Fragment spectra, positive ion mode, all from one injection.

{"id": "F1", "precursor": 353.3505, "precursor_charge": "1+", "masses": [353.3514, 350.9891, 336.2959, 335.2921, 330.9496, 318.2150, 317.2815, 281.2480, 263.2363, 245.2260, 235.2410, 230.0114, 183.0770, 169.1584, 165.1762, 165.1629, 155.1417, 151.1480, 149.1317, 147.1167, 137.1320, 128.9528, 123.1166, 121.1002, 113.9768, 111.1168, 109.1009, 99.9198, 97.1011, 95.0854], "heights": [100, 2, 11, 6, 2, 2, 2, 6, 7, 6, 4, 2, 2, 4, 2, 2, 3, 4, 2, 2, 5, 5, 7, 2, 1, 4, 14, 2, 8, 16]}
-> Low-mass fragments fit 169.1584 C11H21O+, 165.1629 C12H21+, 151.1480 C11H19+, 149.1317 C11H17+, 147.1167 C11H15+, 137.1320 C10H17+, 123.1166 C9H15+, 111.1168 C8H15+, 109.1009 C8H13+, 97.1011 C7H13+, 95.0854 C7H11+. No confident formula. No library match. tR 1264 s.

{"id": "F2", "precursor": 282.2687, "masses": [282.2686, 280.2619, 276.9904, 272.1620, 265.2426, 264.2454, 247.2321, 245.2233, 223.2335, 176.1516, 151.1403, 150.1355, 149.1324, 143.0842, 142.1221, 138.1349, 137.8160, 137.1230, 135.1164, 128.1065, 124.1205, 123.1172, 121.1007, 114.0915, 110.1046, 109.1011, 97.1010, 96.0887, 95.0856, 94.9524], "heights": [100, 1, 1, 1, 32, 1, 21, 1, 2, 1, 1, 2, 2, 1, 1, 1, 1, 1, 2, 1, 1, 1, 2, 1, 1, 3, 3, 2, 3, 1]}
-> Neutral losses: NH3 to 265.2426, H2O + NH3 to 247.2321. No confident formula. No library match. tR 1290 s.

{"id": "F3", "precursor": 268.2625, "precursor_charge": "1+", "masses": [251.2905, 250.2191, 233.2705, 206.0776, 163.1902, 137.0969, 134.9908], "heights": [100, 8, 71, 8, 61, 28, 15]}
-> Ion formula C17H34NO+; adduct and structure open. This scan alone may not settle the call. Much of the strong signal is not assigned to this ion. tR 1294 s.

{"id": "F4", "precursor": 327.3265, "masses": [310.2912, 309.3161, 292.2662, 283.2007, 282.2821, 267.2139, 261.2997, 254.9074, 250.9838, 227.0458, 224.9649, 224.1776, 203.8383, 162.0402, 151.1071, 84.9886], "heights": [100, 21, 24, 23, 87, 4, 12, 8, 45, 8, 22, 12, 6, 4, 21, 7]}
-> Neutral losses: H2O to 309.3161. No confident formula. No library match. tR 1296 s.

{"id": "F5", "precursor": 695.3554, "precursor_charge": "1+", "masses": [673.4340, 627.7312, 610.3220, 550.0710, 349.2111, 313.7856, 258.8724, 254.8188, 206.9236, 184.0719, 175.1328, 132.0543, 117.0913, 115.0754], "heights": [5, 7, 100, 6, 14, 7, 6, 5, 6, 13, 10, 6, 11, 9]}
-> Low-mass fragments fit 117.0913 C6H13O2+, 115.0754 C6H11O2+. No confident formula. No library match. tR 1311 s.

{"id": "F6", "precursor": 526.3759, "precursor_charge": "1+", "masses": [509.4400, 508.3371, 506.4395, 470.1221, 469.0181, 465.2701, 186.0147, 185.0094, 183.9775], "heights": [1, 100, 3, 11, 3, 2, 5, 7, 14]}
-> Ion formula C26H55NO7P+; adduct and structure open. Class: Glycerophospholipids. What was isolated is the M+2 isotope of that ion. (p = 0.90). tR 1353 s.

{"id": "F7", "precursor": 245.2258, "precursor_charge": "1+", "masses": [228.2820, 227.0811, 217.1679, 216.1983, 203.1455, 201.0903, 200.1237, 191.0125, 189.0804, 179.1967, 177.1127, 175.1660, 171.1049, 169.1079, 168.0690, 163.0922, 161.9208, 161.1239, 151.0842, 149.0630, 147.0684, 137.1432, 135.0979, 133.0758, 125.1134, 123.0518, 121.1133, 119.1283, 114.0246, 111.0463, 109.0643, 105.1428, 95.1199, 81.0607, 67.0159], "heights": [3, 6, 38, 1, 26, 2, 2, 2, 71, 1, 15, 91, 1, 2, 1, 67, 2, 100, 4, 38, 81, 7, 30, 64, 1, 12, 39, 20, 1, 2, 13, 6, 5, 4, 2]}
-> Ion formula C18H29+; adduct and structure open. This scan alone may not settle the call. Much of the strong signal is not assigned to this ion. tR 1355 s.

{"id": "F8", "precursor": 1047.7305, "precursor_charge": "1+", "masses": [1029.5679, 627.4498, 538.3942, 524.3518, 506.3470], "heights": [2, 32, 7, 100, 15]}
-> Ion formula C52H109N2O14P2+; adduct and structure open. This scan alone may not settle the call. Much of the strong signal is not assigned to this ion. tR 1358 s.

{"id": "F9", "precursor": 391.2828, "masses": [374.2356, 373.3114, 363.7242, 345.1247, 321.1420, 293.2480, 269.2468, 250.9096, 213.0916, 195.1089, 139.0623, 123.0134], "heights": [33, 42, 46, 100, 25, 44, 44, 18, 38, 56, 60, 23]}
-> Tentative composition C24H39O4+. This scan alone may not settle the call. tR 1360 s.

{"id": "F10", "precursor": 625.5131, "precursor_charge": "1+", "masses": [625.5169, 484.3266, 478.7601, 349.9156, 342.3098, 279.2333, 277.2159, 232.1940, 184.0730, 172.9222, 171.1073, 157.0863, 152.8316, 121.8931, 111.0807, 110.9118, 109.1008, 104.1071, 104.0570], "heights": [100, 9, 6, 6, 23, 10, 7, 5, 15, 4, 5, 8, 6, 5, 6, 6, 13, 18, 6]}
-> Low-mass fragments fit 157.0863 C8H13O3+, 111.0807 C7H11O+, 109.1008 C8H13+, 104.1071 C5H14NO+. No confident formula. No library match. tR 1383 s.

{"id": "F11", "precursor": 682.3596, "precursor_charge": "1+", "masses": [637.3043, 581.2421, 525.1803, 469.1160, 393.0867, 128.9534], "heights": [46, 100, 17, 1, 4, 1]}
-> Neutral losses: C2H7N to 637.3043. Formula candidates: C29H57NNaO15+, score 0.25; C31H56NO15+, score 0.10. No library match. tR 1392 s.

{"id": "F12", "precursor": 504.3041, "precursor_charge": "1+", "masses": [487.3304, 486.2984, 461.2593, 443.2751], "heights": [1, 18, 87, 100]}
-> Tentative composition C23H48NNaO7P+. This scan alone may not settle the call. tR 1401 s.

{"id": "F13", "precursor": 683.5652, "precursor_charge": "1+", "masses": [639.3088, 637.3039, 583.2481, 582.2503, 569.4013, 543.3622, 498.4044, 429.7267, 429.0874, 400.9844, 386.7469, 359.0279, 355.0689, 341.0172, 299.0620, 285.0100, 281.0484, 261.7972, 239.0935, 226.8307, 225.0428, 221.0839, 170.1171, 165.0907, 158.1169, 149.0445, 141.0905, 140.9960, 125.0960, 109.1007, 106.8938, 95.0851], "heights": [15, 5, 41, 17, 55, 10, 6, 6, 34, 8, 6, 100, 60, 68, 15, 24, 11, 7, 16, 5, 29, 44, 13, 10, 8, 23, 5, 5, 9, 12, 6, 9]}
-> Low-mass fragments fit 149.0445 C5H9O5+, 125.0960 C8H13O+, 109.1007 C8H13+, 95.0851 C7H11+. No confident formula. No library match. tR 1404 s.

{"id": "F14", "precursor": 464.3121, "precursor_charge": "1+", "masses": [464.3127, 446.3024, 421.2711, 382.2198, 366.3354, 341.3040, 310.3100, 302.2463, 292.2996, 267.2675, 249.2576, 198.0512, 184.0727, 180.0417, 171.1378, 155.0101, 137.1325, 124.9996, 124.9372, 124.0152, 123.1166, 111.1164, 109.1011, 98.9841, 97.1010, 95.0854], "heights": [13, 2, 4, 1, 1, 9, 44, 1, 7, 10, 2, 2, 2, 5, 7, 100, 3, 2, 2, 1, 5, 3, 5, 7, 5, 7], "annotation": ["precursor", "", "C21H42O6P+ (C2H5N lost)", "", "", "C21H41O3+", "C20H40NO+", "", "C20H38N+", "C18H35O+", "", "", "", "C5H11NO4P+", "C10H19O2+", "C3H8O5P+", "", "", "", "", "C9H15+", "", "C8H13+", "H4O4P+", "C7H13+", "C7H11+"]}
-> Likely formula C23H46NO6P ([M+H]+, ion C23H47NO6P+). Class: Glycerophospholipids. (p = 0.78). tR 1411 s.

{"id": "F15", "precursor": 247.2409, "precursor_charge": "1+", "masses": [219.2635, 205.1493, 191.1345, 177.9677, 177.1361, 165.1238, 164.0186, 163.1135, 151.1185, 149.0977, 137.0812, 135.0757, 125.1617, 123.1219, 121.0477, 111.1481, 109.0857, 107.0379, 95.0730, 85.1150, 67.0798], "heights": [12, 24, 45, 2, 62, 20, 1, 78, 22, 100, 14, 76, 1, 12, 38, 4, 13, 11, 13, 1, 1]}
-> Ion formula C18H31+; adduct and structure open. This scan alone may not settle the call. Much of the strong signal is not assigned to this ion. tR 1425 s.

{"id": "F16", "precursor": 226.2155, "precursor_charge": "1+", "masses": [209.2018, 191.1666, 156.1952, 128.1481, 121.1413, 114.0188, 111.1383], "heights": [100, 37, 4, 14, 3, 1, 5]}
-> Ion formula C14H28NO+; adduct and structure open. This scan alone may not settle the call. Much of the strong signal is not assigned to this ion. tR 1431 s.

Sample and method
Species: Mus musculus
Mass spectrometer: LTQ Orbitrap Velos
Time: 6 days
Extract: MPLEx chloroform/methanol, lipid phase
Method: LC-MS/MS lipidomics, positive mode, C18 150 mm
Treatment: wild-type West Nile virus
Material: brain cortex
Strain: C57BL/6J
Study: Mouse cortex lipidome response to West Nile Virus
